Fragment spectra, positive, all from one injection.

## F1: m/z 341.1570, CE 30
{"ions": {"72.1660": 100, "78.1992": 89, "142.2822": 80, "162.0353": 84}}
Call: Ion formula probably C15H26NaO7+. This ion alone may not settle the call. Some main peaks are unassigned, so the spectrum may be mixed. The spectrum may be mixed. It comes off at 345 s.

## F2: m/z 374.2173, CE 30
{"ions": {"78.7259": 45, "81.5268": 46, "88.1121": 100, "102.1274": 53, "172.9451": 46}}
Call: Ion formula probably C18H32NO7+. This scan alone may not settle the call. Confidence 0.83. The spectrum may be mixed. It comes off at 345 s.
Peak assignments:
  88.1121 C5H14N+
  102.1274 C6H16N+

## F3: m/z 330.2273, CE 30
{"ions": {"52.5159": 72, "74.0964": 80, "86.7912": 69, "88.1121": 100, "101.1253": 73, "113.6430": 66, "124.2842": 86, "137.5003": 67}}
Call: Ion formula probably C17H32NO5+. Some main peaks are unassigned, so the spectrum may be mixed. The spectrum may be mixed. It comes off at 344 s.

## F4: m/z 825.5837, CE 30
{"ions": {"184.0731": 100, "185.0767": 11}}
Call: Likely the lipid PC 38:5;O (C46H82NO9P, [M+H]+). What was isolated is the M+1 isotope of that ion. Confidence 0.77. The spectrum may be mixed. It comes off at 345 s.

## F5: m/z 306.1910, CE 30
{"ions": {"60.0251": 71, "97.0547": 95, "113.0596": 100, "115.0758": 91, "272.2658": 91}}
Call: Ion formula probably C14H28NO6+. Some main peaks are unassigned, so the spectrum may be mixed. It comes off at 343 s.

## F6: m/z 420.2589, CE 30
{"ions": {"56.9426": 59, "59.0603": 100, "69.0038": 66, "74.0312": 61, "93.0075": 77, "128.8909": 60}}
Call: Ion formula probably C20H38NO8+. This scan alone may not settle the call. Some main peaks are unassigned, so the spectrum may be mixed. It comes off at 345 s.

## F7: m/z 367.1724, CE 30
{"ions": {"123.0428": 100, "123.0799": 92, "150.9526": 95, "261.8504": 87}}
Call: Composition C17H28NaO7+; not identified further. This ion alone may not settle the call. The spectrum may be mixed. It comes off at 346 s.

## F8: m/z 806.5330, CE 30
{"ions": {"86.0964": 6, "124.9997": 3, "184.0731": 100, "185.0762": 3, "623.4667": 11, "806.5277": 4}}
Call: Ion formula probably C45H77NO9P+. Confidence 0.64. It comes off at 344 s.
Peak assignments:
  86.0964 C5H12N+
  184.0731 C5H15NO4P+
  623.4667 C40H63O5+
  806.5277 C45H77NO9P+ (precursor)

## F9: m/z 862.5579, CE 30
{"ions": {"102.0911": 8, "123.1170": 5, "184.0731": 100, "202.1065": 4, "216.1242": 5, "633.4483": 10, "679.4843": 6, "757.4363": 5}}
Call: Likely formula C48H80NO10P ([M+H]+, ion C48H81NO10P+). This scan alone may not settle the call. Confidence 0.70. It comes off at 345 s.
Peak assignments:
  102.0911 C5H12NO+
  123.1170 C9H15+
  184.0731 C5H15NO4P+
  202.1065 C9H16NO4+
  679.4843 C43H68O4P+

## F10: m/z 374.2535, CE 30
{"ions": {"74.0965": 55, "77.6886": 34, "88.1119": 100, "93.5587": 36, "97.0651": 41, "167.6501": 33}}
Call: Ion formula probably C19H36NO6+. Confidence 0.62. The spectrum may be mixed. It comes off at 344 s.
Peak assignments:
  74.0965 C4H12N+
  88.1119 C5H14N+
  97.0651 C6H9O+

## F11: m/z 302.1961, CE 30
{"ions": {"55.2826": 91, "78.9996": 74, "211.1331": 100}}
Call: Ion formula probably C15H28NO5+. This scan alone may not settle the call. It comes off at 343 s.

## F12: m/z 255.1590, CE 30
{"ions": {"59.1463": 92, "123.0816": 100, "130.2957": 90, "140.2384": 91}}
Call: Ion formula probably C14H23O4+. This scan alone may not settle the call. Some main peaks are unassigned, so the spectrum may be mixed. The spectrum may be mixed. It comes off at 346 s.

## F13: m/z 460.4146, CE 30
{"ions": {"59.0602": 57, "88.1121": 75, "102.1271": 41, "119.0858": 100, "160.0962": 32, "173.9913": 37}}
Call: Ion formula probably C30H54NO2+. This scan alone may not settle the call. Confidence 0.83. The spectrum may be mixed. It comes off at 345 s.
Peak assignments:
  88.1121 C5H14N+
  102.1271 C6H16N+
  119.0858 C9H11+

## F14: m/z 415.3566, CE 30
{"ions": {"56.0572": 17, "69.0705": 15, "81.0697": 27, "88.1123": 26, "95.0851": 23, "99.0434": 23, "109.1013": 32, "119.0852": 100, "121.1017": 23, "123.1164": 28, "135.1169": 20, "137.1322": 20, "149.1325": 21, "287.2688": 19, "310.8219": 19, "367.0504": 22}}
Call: Ion formula probably C28H47O2+. Confidence 0.60. It comes off at 344 s.
Peak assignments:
  69.0705 C5H9+
  81.0697 C6H9+
  95.0851 C7H11+
  99.0434 C5H7O2+
  109.1013 C8H13+
  119.0852 C9H11+
  121.1017 C9H13+
  123.1164 C9H15+
  135.1169 C10H15+
  137.1322 C10H17+
  149.1325 C11H17+

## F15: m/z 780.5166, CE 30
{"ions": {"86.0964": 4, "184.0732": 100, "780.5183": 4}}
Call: Ion formula probably C43H75NO9P+. Likely class: Glycerophospholipids. Confidence 0.68. It comes off at 344 s.
Peak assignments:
  184.0732 C5H15NO4P+
  780.5183 C43H75NO9P+ (precursor)

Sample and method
Source: Caenorhabditis elegans
MS platform: Thermo Orbitrap ID-X Tribrid
Sample metadata: medium: NGM plates with OP50, 51 mM NaCl; method: positive mode lipidomics, C18; genotype: wild type; material: whole worms (day 1 adults); time: day 1 adult; chromatography: Reversed phase; Thermo Accucore Vanquish C18+ UHPLC (100 x 2.1mm, 1.5um)
Project: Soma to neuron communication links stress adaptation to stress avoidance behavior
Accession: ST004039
